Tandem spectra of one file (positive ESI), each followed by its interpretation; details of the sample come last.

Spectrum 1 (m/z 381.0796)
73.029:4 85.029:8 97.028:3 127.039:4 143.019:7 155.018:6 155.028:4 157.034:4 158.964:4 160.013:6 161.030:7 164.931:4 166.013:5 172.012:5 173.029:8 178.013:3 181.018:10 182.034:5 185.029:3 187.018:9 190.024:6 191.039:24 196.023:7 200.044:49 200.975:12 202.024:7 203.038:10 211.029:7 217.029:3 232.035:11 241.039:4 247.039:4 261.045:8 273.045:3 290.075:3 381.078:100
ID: Ion formula probably C12H22KO11+. This scan alone may not settle the call. (p = 0.74). Retention time: 17 s.

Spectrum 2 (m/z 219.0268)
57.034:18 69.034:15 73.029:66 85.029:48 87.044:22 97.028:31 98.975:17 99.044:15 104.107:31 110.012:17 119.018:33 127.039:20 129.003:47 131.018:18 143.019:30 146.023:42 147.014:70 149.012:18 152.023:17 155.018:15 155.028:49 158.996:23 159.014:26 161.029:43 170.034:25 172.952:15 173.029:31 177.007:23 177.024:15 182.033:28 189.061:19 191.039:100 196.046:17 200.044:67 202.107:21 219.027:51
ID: Ion formula probably C6H12KO6+. This scan alone may not settle the call. Much of the strong signal is not assigned to this ion. Retention time: 17 s.

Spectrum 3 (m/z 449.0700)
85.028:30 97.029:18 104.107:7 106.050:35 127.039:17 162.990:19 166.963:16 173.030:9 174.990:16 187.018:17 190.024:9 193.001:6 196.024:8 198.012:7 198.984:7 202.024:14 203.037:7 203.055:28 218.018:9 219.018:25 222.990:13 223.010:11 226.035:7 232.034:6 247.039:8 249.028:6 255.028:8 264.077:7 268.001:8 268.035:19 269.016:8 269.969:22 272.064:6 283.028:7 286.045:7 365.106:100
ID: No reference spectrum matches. No formula scored well. Small ions: 106.050 C3H8NO3+, 104.107 C5H14NO+, 97.029 C5H5O2+, 85.028 C4H5O2+. Retention time: 18 s.

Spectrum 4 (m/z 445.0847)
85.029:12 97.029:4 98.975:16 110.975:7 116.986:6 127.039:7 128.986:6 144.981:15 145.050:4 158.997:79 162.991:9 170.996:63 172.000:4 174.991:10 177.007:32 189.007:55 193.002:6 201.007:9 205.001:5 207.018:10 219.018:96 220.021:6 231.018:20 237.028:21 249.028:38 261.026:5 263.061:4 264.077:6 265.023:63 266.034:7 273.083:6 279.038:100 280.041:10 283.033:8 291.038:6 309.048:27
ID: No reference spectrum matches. Candidate ion formulas, none certain: C16H21N4O7S2+ 0.15. Precursor loses C6H12O6 to 265.023. Small ions: 85.029 C4H5O2+. Retention time: 19 s.

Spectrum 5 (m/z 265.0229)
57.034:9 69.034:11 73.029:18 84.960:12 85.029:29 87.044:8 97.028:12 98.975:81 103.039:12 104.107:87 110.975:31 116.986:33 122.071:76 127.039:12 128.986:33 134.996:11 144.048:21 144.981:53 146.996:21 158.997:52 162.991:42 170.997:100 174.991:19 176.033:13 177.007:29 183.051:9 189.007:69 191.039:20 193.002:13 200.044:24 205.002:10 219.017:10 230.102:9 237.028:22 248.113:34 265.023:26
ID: Probably not a sample metabolite as such: calcium adduct ion, CaC7H13O8+. This scan alone may not settle the call. (p = 0.95). Retention time: 19 s.

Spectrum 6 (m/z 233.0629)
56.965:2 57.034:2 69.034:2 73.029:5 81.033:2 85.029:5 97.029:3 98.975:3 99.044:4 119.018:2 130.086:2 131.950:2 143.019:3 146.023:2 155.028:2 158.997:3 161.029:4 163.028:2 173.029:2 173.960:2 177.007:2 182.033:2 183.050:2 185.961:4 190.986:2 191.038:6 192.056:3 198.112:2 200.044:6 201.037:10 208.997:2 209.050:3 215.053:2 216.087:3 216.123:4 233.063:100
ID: Composition C7H14NaO7+; not identified further. This scan alone may not settle the call. Retention time: 19 s.

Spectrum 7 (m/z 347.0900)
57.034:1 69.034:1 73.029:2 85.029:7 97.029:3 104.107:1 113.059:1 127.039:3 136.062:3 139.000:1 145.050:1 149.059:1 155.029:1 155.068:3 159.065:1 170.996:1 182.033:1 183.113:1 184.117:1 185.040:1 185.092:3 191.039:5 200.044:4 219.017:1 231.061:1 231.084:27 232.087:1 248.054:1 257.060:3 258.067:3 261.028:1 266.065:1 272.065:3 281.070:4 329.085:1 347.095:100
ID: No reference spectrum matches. No formula scored well. Small ions: 85.029 C4H5O2+, 73.029 C3H5O2+. Retention time: 19 s.

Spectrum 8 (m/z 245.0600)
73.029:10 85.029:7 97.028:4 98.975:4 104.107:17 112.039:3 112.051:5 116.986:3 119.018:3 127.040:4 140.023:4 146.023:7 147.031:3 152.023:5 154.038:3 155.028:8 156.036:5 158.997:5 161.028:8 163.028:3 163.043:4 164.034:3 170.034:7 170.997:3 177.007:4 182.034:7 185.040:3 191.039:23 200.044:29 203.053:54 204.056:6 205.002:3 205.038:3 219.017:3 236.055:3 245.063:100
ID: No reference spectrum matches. No formula scored well. Small ions: 127.040 C6H7O3+, 112.039 C5H6NO2+, 85.029 C4H5O2+, 73.029 C3H5O2+. Retention time: 20 s.

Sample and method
Species: Homo sapiens
Instrument: Q Exactive
Study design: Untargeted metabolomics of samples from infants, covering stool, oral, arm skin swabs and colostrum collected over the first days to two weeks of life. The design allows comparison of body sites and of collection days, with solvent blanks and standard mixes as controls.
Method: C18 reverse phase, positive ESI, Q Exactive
Extract: ethanol-water (9:1)
Time: day 2
Material: arm skin swab
Keywords: SEED, untargeted metabolomics, fecal
